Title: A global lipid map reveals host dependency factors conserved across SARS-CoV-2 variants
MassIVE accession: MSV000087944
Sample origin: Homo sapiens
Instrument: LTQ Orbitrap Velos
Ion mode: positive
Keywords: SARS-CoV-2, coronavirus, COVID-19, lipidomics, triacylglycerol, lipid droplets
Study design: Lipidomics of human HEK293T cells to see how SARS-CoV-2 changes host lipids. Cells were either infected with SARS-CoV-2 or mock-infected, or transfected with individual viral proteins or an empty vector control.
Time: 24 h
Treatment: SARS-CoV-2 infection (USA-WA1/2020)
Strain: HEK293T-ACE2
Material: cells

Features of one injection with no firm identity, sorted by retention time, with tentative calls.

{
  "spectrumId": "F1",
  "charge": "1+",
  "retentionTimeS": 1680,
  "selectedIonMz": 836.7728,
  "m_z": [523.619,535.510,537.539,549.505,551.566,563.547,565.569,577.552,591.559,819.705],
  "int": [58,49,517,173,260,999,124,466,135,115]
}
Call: The ion is C52H102NO6+. This scan alone may not settle the call.

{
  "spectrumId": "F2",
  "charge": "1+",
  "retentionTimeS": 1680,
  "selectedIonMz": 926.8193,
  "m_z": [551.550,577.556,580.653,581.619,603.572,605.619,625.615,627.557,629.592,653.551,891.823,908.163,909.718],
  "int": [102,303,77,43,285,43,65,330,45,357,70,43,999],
  "annotation": ["","C38H73O3+","","","C40H75O3+","","C40H81O4+","C38H75O6+","","C43H73O4+","","",""]
}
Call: The ion is C59H108NO6+. Class: Glycerolipids. Confidence 0.94.

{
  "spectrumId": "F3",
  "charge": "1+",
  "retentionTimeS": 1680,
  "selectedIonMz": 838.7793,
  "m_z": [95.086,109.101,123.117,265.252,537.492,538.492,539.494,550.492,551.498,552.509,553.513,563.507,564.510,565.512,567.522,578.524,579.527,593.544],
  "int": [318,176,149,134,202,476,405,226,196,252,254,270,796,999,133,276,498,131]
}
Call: Best ion formula, uncertain: C52H102NO6+. The selected precursor is its M+2 isotope peak.

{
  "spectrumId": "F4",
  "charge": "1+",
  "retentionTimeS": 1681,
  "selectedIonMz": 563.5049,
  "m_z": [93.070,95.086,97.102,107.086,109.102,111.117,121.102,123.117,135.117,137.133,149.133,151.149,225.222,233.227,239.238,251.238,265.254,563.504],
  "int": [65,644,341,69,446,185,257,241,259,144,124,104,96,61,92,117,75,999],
  "annotation": ["C7H9+","C7H11+","C7H13+","C8H11+","C8H13+","C8H15+","C9H13+","C9H15+","C10H15+","C10H17+","C11H17+","C11H19+","C15H29O+","C17H29+","C16H31O+","C17H31O+","C18H33O+","C36H67O4+ precursor"]
}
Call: Best ion formula, uncertain: C36H67O4+.

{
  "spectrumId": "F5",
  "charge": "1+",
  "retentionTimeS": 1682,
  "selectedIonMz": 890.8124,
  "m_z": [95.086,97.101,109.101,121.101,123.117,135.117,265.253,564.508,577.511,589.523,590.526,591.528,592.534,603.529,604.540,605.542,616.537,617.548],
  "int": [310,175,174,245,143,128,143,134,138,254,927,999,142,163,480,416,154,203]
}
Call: Best ion formula, uncertain: C56H106NO6+. The selected precursor is its M+2 isotope peak.

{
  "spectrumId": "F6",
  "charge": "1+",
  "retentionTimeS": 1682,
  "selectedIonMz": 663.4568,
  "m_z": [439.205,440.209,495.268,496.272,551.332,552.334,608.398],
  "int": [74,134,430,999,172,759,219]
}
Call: [M+H]+ of C42H63O4P, probably Tris(2,4-di-tert-butylphenyl)phosphate, CC(C)(C)c1ccc(OP(=O)(Oc2ccc(C(C)(C)C)cc2C(C)(C)C)Oc2ccc(C(C)(C)C)cc2C(C)(C)C)c(C(C)(C)C)c1.

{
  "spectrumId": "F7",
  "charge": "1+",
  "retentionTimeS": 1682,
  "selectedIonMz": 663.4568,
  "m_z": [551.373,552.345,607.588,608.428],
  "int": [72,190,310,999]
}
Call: The ion is C42H64O4P+. This scan alone may not settle the call.

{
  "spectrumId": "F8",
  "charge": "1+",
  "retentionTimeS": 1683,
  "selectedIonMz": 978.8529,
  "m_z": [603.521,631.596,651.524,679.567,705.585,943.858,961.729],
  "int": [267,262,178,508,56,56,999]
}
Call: Best ion formula, uncertain: C63H112NO6+.

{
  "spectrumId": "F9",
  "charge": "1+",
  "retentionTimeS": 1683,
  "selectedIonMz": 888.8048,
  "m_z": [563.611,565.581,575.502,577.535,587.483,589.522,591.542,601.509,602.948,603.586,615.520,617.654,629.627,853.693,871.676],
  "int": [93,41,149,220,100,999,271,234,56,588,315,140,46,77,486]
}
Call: The ion is C56H106NO6+.

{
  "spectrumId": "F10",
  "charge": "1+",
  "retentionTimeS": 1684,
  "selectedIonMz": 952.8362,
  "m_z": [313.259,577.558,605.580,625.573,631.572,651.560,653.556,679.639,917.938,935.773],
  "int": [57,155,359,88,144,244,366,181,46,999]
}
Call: The ion is C61H110NO6+.

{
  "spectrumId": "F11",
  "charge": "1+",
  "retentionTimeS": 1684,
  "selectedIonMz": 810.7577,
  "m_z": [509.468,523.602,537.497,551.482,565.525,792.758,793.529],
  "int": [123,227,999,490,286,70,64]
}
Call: The ion is C50H100NO6+.

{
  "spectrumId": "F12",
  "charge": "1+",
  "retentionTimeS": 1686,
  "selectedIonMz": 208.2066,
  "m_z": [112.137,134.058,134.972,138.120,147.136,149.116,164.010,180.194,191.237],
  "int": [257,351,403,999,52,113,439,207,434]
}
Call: Best ion formula, uncertain: C14H26N+. Much of the strong signal is not assigned to this ion.

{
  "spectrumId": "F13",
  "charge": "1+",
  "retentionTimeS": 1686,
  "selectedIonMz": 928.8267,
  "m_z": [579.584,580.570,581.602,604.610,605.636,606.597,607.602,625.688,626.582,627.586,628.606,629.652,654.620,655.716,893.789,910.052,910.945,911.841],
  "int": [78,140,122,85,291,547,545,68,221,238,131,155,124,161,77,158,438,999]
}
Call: Best ion formula, uncertain: C59H108NO6+. The selected precursor is its M+2 isotope peak.

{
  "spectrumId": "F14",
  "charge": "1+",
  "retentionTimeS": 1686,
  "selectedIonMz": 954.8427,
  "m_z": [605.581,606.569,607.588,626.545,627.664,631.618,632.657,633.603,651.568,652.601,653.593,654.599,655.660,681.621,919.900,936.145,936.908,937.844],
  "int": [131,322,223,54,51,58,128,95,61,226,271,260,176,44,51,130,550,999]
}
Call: The ion is C61H110NO6+. The selected precursor is its M+2 isotope peak.

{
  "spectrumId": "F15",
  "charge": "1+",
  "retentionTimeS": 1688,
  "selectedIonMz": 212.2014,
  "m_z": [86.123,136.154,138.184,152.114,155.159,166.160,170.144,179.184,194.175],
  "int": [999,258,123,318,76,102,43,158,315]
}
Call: Ion C13H26NO+, likely [M+H]+ of C13H25NO; structure open. Much of the strong signal is not assigned to this ion.

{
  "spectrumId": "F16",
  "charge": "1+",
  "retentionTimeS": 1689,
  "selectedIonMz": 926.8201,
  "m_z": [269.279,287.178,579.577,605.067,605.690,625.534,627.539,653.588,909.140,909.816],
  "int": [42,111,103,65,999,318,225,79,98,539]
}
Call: The ion is C59H108NO6+.

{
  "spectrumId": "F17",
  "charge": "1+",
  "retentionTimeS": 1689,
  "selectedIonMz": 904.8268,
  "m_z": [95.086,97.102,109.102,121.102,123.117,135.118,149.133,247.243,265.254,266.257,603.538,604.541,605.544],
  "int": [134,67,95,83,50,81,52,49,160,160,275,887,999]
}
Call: The ion is C57H108NO6+. The selected precursor is its M+2 isotope peak.

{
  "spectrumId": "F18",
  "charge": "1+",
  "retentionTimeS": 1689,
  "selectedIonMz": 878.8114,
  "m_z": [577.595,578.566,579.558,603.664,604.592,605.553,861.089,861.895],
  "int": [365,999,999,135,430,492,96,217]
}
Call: Best ion formula, uncertain: C55H106NO6+.

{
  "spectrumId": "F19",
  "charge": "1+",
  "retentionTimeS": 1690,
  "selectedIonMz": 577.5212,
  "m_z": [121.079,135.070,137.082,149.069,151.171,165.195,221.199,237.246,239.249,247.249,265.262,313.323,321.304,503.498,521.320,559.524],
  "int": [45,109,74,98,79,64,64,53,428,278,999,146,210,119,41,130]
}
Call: The ion is C37H69O4+. This scan alone may not settle the call. Much of the strong signal is not assigned to this ion.

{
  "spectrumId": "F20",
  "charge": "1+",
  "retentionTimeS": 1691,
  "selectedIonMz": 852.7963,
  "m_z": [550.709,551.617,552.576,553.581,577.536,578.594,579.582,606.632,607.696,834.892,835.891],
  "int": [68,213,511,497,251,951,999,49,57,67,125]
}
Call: Best ion formula, uncertain: C53H104NO6+. The selected precursor is its M+2 isotope peak.

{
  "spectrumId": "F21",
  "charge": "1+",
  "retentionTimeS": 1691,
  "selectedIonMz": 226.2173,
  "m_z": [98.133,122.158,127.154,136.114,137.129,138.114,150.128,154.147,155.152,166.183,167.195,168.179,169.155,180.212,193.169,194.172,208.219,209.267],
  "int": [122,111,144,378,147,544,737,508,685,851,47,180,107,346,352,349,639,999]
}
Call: The ion is C14H28NO+. This scan alone may not settle the call. Much of the strong signal is not assigned to this ion.

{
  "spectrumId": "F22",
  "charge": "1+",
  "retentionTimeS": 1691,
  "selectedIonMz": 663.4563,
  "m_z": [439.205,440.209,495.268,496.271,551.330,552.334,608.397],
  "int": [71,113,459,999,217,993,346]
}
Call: [M+H]+ of C42H63O4P, probably Tris(2,4-di-tert-butylphenyl)phosphate, CC(C)(C)c1ccc(OP(=O)(Oc2ccc(C(C)(C)C)cc2C(C)(C)C)Oc2ccc(C(C)(C)C)cc2C(C)(C)C)c(C(C)(C)C)c1.

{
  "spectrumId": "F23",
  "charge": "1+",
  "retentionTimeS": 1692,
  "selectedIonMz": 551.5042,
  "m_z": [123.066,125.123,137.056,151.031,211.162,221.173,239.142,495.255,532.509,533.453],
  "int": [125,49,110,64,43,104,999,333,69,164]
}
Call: The ion is C35H67O4+. This scan alone may not settle the call.

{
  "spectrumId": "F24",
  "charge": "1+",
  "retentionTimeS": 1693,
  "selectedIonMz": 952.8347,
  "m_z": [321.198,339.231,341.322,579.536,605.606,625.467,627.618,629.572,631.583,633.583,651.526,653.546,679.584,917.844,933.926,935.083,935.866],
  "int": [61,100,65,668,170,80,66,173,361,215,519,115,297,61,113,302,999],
  "annotation": ["","","C25H41+","C37H71O4+","C44H77+","","","C38H77O6+","C45H75O+","C41H77O4+","C42H69NO4+•","","","","","",""]
}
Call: Best ion formula, uncertain: C61H110NO6+. Class: Glycerolipids. Confidence 0.80.

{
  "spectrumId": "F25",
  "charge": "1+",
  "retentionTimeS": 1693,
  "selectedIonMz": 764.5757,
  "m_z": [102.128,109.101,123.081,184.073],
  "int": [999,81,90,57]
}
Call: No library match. Formula: undetermined. By mass alone: 123.081 C8H11O+, 109.101 C8H13+, 102.128 C6H16N+.
